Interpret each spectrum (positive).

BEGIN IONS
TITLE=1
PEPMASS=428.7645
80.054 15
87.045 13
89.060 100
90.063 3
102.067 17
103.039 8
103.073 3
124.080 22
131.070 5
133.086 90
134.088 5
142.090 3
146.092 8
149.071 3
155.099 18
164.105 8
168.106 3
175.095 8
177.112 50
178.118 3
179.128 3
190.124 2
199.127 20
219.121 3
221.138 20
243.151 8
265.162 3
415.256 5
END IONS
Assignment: Low-mass fragments fit 103.039 C4H7O3+, 89.060 C4H9O2+, 87.045 C4H7O2+. No confident formula. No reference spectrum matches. Eluted at 3.3 min.

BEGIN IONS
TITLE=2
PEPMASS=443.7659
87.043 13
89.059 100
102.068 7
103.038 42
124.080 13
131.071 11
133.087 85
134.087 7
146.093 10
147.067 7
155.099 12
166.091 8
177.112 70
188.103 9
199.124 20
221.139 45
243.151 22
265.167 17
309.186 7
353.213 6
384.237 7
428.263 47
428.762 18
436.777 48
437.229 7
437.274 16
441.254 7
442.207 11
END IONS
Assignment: Low-mass fragments fit 131.071 C6H11O3+, 103.038 C4H7O3+, 89.059 C4H9O2+, 87.043 C4H7O2+. No confident formula. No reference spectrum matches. Eluted at 3.3 min.

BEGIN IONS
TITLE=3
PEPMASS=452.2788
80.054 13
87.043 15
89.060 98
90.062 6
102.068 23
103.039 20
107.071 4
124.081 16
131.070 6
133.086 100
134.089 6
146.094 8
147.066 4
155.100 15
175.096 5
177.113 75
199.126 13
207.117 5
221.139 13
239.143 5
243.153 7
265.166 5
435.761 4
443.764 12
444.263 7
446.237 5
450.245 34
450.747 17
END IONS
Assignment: Tentative composition C21H43NO7P+. This spectrum alone may not be enough to confirm it. Eluted at 3.3 min.
Peak assignments: 239.143: C17H19O+; 221.139: C13H19NO2+•; 207.117: C16H15+; 177.113: C8H17O4+; 175.096: C8H15O4+; 147.066: C6H11O4+; 131.070: C6H11O3+; 103.039: C4H7O3+; 89.060: C4H9O2+; 87.043: C4H7O2+

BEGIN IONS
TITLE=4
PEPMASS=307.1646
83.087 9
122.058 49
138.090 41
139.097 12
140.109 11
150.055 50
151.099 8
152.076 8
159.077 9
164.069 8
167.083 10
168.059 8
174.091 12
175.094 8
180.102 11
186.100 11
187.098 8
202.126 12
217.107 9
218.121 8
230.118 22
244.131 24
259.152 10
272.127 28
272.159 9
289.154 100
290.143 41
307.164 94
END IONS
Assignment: Likely formula C16H22N2O4 ([M+H]+, ion C16H23N2O4+). Eluted at 3.3 min.
Peak assignments: 307.164: precursor; 289.154: C16H21N2O3+; 272.127: C16H18NO3+; 244.131: C15H18NO2+; 230.118: C14H16NO2+; 180.102: C10H14NO2+; 174.091: C11H12NO+; 159.077: C6H11N2O3+; 150.055: C8H8NO2+; 138.090: C8H12NO+

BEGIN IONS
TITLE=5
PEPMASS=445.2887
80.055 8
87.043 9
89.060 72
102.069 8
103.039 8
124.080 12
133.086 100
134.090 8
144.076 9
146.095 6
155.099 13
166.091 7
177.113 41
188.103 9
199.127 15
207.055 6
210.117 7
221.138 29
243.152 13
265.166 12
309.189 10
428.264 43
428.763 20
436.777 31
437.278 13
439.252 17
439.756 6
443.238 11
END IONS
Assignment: Losses from the precursor: NH3 to 428.264. Low-mass fragments fit 144.076 C5H10N3O2+, 103.039 C4H7O3+, 89.060 C4H9O2+, 87.043 C4H7O2+. No confident formula. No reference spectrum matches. Eluted at 3.3 min.

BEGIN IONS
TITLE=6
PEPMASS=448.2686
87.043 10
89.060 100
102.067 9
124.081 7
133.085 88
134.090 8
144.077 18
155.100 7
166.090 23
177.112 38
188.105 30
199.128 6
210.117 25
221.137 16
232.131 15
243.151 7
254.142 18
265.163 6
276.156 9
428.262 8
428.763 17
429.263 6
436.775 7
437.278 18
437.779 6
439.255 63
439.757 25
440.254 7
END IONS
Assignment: Low-mass fragments fit 89.060 C4H9O2+, 87.043 C4H7O2+. No confident formula. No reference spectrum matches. Eluted at 3.3 min.

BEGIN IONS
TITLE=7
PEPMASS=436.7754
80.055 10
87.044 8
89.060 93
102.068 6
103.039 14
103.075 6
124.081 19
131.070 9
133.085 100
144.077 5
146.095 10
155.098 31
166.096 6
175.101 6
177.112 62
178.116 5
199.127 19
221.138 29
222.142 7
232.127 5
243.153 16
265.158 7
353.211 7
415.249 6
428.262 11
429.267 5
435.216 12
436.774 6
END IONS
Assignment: Low-mass fragments fit 103.039 C4H7O3+, 89.060 C4H9O2+, 87.044 C4H7O2+. No confident formula. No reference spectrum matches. Eluted at 3.3 min.

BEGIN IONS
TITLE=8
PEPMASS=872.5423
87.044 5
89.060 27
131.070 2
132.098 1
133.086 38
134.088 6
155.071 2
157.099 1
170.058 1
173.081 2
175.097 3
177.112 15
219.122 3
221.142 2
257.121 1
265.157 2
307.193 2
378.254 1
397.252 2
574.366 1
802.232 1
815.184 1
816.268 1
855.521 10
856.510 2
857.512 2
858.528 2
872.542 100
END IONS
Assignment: Tentatively OCCOCCOCCOCCOCCOCCOCCOCCOCCOCCOCCOCCOCCOCCOCCOCCOCCOCCOCCO (C38H78O20, [M+NH4]+). Likely class: Organooxygen compounds. Eluted at 3.3 min.
Possible structures for C38H78O20 [M+NH4]+ (probability): OCCOCCOCCOCCOCCOCCOCCOCCOCCOCCOCCOCCOCCOCCOCCOCCOCCOCCOCCO: 0.68; something else: 0.32
Peak assignments: 872.542: precursor; 856.510: C37H78NO20+; 397.252: C29H33O+; 265.157: C19H21O+; 219.122: C10H19O5+; 177.112: C8H17O4+; 175.097: C8H15O4+; 173.081: C8H13O4+; 155.071: C8H11O3+; 131.070: C6H11O3+; 89.060: C4H9O2+; 87.044: C4H7O2+

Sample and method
Organism or sample type: Homo sapiens
Acquired on: maXis
Study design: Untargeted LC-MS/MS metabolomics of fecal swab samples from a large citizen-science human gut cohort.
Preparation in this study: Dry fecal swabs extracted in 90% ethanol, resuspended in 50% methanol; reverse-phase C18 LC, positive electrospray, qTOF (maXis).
Material: feces
Extract: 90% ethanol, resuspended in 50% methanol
Study: AmericanGut3K dataset
